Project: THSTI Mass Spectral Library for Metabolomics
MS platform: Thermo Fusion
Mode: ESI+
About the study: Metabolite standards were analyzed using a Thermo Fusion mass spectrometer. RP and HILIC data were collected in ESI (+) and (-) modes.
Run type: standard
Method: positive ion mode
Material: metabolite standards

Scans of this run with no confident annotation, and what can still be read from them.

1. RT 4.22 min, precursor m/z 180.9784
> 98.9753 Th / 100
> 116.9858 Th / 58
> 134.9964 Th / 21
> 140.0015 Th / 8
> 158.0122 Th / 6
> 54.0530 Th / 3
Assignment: Reads as inorganic or metal-containing ion.

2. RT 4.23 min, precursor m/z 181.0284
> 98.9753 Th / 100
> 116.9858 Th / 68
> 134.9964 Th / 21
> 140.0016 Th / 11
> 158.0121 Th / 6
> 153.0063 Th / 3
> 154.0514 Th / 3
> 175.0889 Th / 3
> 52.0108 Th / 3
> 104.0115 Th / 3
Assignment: Likely calcium adduct ion: CaC6H9N2O2+.

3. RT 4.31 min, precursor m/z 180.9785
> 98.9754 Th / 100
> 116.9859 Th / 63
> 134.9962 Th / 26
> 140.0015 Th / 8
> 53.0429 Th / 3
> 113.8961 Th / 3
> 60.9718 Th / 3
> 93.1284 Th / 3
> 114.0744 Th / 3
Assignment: Reads as inorganic or metal-containing ion.

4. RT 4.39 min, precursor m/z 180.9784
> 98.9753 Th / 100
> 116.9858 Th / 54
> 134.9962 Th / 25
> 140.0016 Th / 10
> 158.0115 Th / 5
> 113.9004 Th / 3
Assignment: Reads as inorganic or metal-containing ion.

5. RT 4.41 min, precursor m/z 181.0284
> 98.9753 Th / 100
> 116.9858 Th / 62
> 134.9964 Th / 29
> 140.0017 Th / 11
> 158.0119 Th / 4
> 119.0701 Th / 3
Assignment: Likely calcium adduct ion: CaC6H9N2O2+.

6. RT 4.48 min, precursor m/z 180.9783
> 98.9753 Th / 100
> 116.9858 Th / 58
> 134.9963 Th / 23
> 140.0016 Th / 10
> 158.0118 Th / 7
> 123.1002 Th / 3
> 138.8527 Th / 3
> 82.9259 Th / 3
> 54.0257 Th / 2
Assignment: Reads as inorganic or metal-containing ion.

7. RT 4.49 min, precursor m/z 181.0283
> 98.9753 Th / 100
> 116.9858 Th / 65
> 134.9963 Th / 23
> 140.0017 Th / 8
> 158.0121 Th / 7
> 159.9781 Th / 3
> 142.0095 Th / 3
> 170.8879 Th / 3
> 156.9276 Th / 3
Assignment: Likely calcium adduct ion: CaC6H9N2O2+.

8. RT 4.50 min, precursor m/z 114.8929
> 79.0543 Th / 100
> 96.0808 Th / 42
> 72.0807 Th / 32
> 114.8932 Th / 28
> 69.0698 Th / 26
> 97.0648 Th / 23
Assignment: No formula scored well. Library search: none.

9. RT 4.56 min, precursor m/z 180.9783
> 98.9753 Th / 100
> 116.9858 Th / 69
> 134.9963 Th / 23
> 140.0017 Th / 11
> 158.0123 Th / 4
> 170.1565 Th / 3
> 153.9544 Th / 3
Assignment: Reads as inorganic or metal-containing ion.

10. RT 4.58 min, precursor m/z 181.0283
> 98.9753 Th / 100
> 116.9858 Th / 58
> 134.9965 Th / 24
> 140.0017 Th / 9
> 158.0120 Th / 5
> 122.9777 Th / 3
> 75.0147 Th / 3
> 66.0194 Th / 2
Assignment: Likely calcium adduct ion: CaC6H9N2O2+.

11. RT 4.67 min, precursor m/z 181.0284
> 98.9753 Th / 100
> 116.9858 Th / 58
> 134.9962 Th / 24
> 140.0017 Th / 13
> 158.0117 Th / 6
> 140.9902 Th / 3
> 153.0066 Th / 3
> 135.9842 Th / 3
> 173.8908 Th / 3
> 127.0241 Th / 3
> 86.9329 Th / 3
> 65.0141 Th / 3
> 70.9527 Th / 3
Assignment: Likely calcium adduct ion: CaC6H9N2O2+.

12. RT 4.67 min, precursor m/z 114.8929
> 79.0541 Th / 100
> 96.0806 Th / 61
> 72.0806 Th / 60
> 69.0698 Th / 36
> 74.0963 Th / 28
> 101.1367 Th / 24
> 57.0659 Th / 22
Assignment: No formula scored well. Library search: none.

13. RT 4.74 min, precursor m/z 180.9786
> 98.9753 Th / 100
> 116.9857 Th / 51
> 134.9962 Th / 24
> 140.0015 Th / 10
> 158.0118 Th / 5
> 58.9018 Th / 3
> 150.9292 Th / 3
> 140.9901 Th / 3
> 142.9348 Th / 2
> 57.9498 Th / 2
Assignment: Reads as inorganic or metal-containing ion.

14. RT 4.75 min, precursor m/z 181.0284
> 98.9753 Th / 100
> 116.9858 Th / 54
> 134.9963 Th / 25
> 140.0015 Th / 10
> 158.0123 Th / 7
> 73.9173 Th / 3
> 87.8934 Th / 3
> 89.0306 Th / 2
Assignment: Likely calcium adduct ion: CaC6H9N2O2+.

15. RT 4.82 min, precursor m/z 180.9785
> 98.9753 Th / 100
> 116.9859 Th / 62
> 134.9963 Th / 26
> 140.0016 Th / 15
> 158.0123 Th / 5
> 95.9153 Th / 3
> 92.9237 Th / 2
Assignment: Reads as inorganic or metal-containing ion.

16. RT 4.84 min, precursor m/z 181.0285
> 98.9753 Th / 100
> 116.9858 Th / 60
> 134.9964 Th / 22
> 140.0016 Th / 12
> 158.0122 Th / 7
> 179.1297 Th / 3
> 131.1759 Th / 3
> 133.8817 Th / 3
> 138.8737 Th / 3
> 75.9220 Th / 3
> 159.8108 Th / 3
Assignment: Likely calcium adduct ion: CaC6H9N2O2+.

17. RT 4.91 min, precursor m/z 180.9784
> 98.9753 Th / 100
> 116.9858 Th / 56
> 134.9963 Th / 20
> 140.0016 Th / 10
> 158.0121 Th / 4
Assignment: Reads as inorganic or metal-containing ion.

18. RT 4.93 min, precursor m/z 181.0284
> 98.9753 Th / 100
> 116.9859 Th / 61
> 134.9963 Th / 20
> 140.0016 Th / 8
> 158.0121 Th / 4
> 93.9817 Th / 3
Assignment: Likely calcium adduct ion: CaC6H9N2O2+.

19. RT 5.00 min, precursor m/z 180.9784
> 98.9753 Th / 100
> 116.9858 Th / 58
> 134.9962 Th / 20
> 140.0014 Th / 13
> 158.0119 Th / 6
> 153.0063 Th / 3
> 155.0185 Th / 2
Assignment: Reads as inorganic or metal-containing ion.

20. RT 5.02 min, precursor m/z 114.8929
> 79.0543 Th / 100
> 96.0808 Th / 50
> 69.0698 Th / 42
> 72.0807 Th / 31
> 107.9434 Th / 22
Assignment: No formula scored well. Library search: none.

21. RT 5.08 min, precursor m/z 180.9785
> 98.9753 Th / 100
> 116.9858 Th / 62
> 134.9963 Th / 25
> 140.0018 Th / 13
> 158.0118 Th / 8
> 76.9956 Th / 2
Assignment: Reads as inorganic or metal-containing ion.

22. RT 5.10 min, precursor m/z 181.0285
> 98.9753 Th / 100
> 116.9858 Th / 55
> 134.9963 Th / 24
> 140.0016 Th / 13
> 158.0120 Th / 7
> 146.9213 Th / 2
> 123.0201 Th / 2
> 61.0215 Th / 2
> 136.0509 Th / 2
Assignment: Likely calcium adduct ion: CaC6H9N2O2+.
